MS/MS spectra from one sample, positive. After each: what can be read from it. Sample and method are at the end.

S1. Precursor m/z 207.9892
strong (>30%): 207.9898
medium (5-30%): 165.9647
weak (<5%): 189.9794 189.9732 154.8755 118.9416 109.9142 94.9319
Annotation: Reads as inorganic or metal-containing ion. RT = 0.4 min

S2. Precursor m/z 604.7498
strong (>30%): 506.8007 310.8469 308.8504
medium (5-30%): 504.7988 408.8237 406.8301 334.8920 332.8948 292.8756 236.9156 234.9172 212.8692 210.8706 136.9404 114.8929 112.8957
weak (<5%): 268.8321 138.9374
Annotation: Reads as inorganic or metal-containing ion. RT = 0.4 min

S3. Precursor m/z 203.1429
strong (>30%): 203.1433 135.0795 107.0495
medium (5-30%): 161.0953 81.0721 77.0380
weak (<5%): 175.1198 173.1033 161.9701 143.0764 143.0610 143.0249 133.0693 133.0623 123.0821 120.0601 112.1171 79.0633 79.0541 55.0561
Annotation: Composition C14H19O+; not identified further. This scan alone may not settle the call. RT = 1.9 min.
Structure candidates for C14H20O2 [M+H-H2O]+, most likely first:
- 0.22 1-(4-ethoxyphenyl)cyclohexan-1-ol, CCOc1ccc(C2(O)CCCCC2)cc1
- 0.78 other
Assigned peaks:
- 77.0380 = C6H5+
- 79.0541 = C6H7+
- 107.0495 = C7H7O+
- 135.0795 = C9H11O+
- 161.0953 = C11H13O+
- 203.1433 = C14H19O+ precursor

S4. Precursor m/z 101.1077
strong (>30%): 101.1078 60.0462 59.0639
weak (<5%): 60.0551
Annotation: Best ion formula, uncertain: C5H13N2+. May be an in-source fragment. RT = 2.6 min

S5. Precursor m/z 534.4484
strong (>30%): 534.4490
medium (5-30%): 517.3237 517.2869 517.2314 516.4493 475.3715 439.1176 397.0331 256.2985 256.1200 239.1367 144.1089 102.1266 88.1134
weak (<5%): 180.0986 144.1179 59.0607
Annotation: Low-mass fragments fit 102.1266 C6H16N+, 59.0607 C2H7N2+. Formula: undetermined. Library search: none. RT = 5.1 min

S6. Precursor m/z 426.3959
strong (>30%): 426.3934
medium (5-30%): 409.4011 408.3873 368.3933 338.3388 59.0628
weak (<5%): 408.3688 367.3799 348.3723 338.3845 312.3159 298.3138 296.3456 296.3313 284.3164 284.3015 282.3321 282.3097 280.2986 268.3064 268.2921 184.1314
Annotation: Best ion formula, uncertain: C26H52NO3+. This scan alone may not settle the call. RT = 5.2 min

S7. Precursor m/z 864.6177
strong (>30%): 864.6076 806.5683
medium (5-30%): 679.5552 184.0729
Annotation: A weak lead: Hex2Cer 34:1;O2, C46H87NO13, [M+H]+. What was isolated is the M+2 isotope of that ion. RT = 5.9 min

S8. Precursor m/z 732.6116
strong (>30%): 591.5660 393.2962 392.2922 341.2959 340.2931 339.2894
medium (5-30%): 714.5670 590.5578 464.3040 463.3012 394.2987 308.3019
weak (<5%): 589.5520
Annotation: Best ion formula, uncertain: C43H83NNaO6+. This ion alone may not settle the call. RT = 7.7 min.
Assigned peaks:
- 339.2894 = C21H39O3+
- 393.2962 = C22H42NaO4+
- 463.3012 = C25H44NaO6+
- 591.5660 = C37H76NaO3+

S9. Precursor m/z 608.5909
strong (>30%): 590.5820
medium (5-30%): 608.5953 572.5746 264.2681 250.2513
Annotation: Composition C39H78NO3+; not identified further. RT = 8.2 min

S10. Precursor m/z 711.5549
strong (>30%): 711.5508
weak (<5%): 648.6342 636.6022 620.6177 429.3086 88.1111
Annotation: Composition C43H76NaO6+; not identified further. This ion alone may not settle the call. RT = 8.6 min

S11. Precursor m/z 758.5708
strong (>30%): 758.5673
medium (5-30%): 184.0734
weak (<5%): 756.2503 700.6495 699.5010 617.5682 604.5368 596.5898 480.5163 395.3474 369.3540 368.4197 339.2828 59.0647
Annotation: Best ion formula, uncertain: C42H81NO8P+. RT = 9.1 min.
Assigned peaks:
- 184.0734 = C5H15NO4P+
- 758.5673 = C42H81NO8P+ precursor

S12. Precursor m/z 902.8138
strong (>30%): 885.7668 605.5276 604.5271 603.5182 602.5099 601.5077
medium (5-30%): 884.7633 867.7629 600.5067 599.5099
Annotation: Composition C57H108NO6+; not identified further. This scan alone may not settle the call. RT = 10.2 min.
Assigned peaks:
- 600.5067 = C39H68O4+•
- 601.5077 = C38H67NO4+•
- 602.5099 = C38H68NO4+
- 603.5182 = C38H69NO4+•
- 604.5271 = C38H70NO4+

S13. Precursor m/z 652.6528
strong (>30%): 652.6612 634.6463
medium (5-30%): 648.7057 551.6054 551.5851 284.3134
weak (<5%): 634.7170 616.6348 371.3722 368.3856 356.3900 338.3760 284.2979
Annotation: Best ion formula, uncertain: C42H84NO3+. What was isolated is the M+2 isotope of that ion. RT = 10.2 min

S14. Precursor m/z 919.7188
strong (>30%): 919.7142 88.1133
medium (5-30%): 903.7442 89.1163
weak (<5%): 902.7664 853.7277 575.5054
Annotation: Best ion formula, uncertain: C57H100KO6+. This ion alone may not settle the call. RT = 10.3 min

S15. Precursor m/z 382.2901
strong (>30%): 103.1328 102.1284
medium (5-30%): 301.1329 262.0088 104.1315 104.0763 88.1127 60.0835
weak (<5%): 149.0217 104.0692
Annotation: Low-mass fragments fit 102.1284 C6H16N+, 88.1127 C5H14N+. Formula: undetermined. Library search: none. RT = 11.6 min

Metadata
Species: Mus musculus
Strain: C57BL/6
Time: 16 weeks of age
Treatment: high-fat diet plus streptozotocin
Material: dorsal root ganglia
Project: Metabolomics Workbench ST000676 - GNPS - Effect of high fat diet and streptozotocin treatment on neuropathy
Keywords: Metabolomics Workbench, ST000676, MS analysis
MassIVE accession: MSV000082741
